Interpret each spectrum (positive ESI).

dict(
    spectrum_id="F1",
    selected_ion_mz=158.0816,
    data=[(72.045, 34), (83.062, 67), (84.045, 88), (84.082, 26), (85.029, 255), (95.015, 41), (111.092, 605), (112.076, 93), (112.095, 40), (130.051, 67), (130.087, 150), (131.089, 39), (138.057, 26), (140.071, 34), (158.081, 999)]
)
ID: Precursor loses CO to 130.087, C2H4 to 130.051, CH2O2 to 112.076. By mass alone: 140.071 C7H10NO2+, 130.087 C6H12NO2+, 112.076 C6H10NO+, 72.045 C3H6NO+. Retention time: 16 s.

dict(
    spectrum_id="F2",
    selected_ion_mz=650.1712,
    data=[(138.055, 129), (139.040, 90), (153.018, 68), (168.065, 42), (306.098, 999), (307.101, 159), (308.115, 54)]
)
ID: By mass alone: 139.040 C7H7O3+, 138.055 C7H8NO2+. Retention time: 30 s.

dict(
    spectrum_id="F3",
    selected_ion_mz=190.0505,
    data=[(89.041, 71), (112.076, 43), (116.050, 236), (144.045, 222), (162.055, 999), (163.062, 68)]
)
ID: Likely Kynurenic acid, O=C(O)c1cc(=O)c2ccccc2[nH]1 (C10H7NO3, [M+H]+). Class: Quinolines and derivatives. Retention time: 83 s.
Structure candidates for C10H7NO3 [M+H]+, most likely first: Kynurenic acid, O=C(O)c1cc(=O)c2ccccc2[nH]1, p=0.79; 8-hydroxy-2-quinolinecarboxylic acid, O=C(O)c1ccc2cccc(O)c2n1, p=0.05; something else, p=0.16
Peak formulas, by exact mass: 116.050: C8H6N+ (loss of C2H2O3); 144.045: C9H6NO+ (loss of CH2O2); 162.055: C9H8NO2+ (loss of CO)

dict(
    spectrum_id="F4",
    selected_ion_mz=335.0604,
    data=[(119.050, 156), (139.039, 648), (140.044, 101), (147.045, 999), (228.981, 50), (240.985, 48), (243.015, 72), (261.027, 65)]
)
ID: Ranked ion formulas (unconfirmed): C11H12N4NaO7+, score 0.51. The first would be C11H12N4O7 as [M+Na]+. Assuming C11H12N4NaO7+: fragment formulas: 147.045 C9H7O2+, 139.039 C7H7O3+, 119.050 C8H7O+. Retention time: 91 s.

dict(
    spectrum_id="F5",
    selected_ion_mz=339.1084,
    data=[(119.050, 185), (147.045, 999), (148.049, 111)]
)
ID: [M+H]+ of C16H18O8; a weak lead is 4-P-Coumaroylquinic acid, O=C(C=Cc1ccc(O)cc1)OC1C(O)CC(O)(C(=O)O)CC1O or something close to it. Retention time: 94 s.
Structure candidates for C16H18O8 [M+H]+, most likely first: O=C(C=Cc1ccc(O)cc1)OC1CC(O)(C(=O)O)CC(O)C1O, p=0.30; 4-P-Coumaroylquinic acid, O=C(C=Cc1ccc(O)cc1)OC1C(O)CC(O)(C(=O)O)CC1O, p=0.12; something else, p=0.58
Peak formulas, by exact mass: 119.050: C8H7O+; 147.045: C9H7O2+

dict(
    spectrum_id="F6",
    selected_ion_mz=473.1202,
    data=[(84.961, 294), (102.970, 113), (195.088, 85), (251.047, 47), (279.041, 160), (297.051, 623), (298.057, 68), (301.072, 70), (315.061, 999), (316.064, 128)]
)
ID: Ranked ion formulas (unconfirmed): C14H27N4O10P2+, score 0.60. The first would be C14H26N4O10P2 as [M+H]+. Assuming C14H27N4O10P2+: main product ions: 301.072 C8H19N2O6P2+, 297.051 C6H19O9P2+, 195.088 C8H11N4O2+. Retention time: 130 s.

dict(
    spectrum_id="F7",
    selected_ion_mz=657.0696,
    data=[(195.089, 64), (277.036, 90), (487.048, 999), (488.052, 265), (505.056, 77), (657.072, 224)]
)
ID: C27H22NaO18+; most likely C27H22O18 as [M+Na]+. No structure assigned. Class: Tannins. This ion alone may not settle the call. Retention time: 151 s.
Peak formulas, by exact mass: 487.048: C20H16NaO13+; 657.072: C27H22NaO18+ precursor

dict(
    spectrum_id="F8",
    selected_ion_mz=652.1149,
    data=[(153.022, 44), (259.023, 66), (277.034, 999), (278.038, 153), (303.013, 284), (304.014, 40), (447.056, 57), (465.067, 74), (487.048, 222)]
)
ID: The ion is C27H26NO18+. Retention time: 158 s.

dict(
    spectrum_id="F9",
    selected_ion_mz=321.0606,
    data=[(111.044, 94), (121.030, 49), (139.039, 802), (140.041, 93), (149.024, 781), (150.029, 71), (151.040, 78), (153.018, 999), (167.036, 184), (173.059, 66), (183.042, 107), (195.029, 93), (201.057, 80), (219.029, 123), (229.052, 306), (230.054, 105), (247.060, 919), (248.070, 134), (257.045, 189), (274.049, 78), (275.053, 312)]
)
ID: Tentatively Dihydromyricetin, O=C1c2c(O)cc(O)cc2OC(c2cc(O)c(O)c(O)c2)C1O (C15H12O8, [M+H]+). Class: Flavonoids. Retention time: 174 s.
Structure candidates for C15H12O8 [M+H]+, most likely first: Dihydromyricetin, O=C1c2c(O)cc(O)cc2OC(c2cc(O)c(O)c(O)c2)C1O, p=0.65; O=C1C(O)c2c(O)cc(O)cc2OC1c1ccc(O)c(O)c1O, p=0.15; O=C1c2c(O)cc(O)cc2OC(c2cc(O)c(O)cc2O)C1O, p=0.05; O=C1c2c(O)cc(O)cc2OC(c2c(O)cc(O)cc2O)C1O, p=0.05; something else, p=0.10
Peak formulas, by exact mass: 111.044: C6H7O2+; 139.039: C7H7O3+; 149.024: C8H5O3+; 153.018: C7H5O4+; 195.029: C9H7O5+; 219.029: C11H7O5+; 247.060: C13H11O5+ (loss of C2H2O3); 257.045: C14H9O5+ (loss of CH2O2 + H2O)

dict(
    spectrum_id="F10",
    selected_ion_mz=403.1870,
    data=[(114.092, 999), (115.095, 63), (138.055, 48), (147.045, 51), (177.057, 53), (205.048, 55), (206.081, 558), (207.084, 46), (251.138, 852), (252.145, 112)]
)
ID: Tentative composition C21H27N2O6+. Retention time: 200 s.
Peak formulas, by exact mass: 114.092: C6H12NO+; 138.055: C7H8NO2+; 147.045: C9H7O2+; 206.081: C11H12NO3+

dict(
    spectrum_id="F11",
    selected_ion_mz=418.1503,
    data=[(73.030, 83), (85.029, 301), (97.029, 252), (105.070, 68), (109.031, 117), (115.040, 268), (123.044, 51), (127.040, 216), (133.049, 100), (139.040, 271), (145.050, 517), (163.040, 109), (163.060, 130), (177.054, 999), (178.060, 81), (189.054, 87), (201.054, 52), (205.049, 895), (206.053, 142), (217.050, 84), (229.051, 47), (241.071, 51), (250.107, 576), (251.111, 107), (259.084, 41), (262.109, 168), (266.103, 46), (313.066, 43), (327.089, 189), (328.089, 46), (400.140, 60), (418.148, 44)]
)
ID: Tentatively CCN1C(=O)CCC1c1c(O)cc(O)c2c1OC(c1cc(O)c(O)c(O)c1)C(O)C2 (C21H23NO8, [M+H]+). Class: Flavonoids. Retention time: 209 s.
Structure candidates for C21H23NO8 [M+H]+, most likely first: CCN1C(=O)CCC1c1c(O)cc(O)c2c1OC(c1cc(O)c(O)c(O)c1)C(O)C2, p=0.67; something else, p=0.33
Peak formulas, by exact mass: 85.029: C4H5O2+; 97.029: C5H5O2+; 105.070: C8H9+; 115.040: C5H7O3+; 123.044: C7H7O2+; 127.040: C6H7O3+; 133.049: C5H9O4+; 139.040: C7H7O3+; 145.050: C6H9O4+; 163.040: C9H7O3+; 163.060: C6H11O5+; 177.054: C10H9O3+; 205.049: C11H9O4+; 217.050: C12H9O4+; 229.051: C13H9O4+; 241.071: C11H13O6+; 262.109: C14H16NO4+; 266.103: C13H16NO5+; 327.089: C21H13NO3+•; 400.140: C21H22NO7+ (loss of H2O); 418.148: C21H24NO8+ precursor

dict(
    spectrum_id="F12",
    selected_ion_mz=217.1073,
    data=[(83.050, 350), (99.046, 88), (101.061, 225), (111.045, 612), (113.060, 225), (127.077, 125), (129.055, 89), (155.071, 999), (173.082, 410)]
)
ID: Tentatively Lactone G (AA-DEG), O=C1CCCCC(=O)OCCOCCO1 (C10H16O5, [M+H]+). Retention time: 210 s.
Structure candidates for C10H16O5 [M+H]+, most likely first: Lactone G (AA-DEG), O=C1CCCCC(=O)OCCOCCO1, p=0.61; something else, p=0.39
Peak formulas, by exact mass: 83.050: C5H7O+; 101.061: C5H9O2+; 111.045: C6H7O2+; 113.060: C6H9O2+; 129.055: C6H9O3+ (loss of C4H8O2); 155.071: C8H11O3+ (loss of C2H6O2); 173.082: C8H13O4+ (loss of C2H4O)

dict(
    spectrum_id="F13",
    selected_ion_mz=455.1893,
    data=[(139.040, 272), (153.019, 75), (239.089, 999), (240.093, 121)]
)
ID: Tentative composition C20H32NaO10+. Retention time: 211 s.
Peak formulas, by exact mass: 139.040: C7H7O3+; 153.019: C7H5O4+; 239.089: C10H16NaO5+

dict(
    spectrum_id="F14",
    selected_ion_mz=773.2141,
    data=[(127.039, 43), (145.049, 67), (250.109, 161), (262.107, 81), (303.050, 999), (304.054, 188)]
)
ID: [M+H]+ of C33H40O21; a weak lead is Peruvianoside III, CC1OC(OCC2OC(Oc3c(-c4ccc(O)c(O)c4)oc4cc(O)cc(O)c4c3=O)C(OC3OC(CO)C(O)C(O)C3O)C(O)C2O)C(O)C(O)C1O or something close to it. Class: Flavonoids. Retention time: 219 s.
Peak formulas, by exact mass: 127.039: C6H7O3+; 145.049: C6H9O4+; 303.050: C15H11O7+

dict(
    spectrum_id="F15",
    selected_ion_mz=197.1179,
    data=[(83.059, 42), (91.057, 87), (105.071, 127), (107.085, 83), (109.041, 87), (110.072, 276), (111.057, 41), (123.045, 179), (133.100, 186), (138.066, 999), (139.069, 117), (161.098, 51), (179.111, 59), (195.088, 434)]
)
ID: The ion is C11H17O3+. This scan alone may not settle the call. Retention time: 224 s.

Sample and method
Source given for the study: food fermentation metagenome
MS platform: maXis
Sample: food item: dragon pearl jasmine; material: Green tea; method: C18 RP-UHPLC, positive mode, maXis Impact; extract: ethanol
Dataset: GFOP - Food - Plate6 chocolate tea egg
Repository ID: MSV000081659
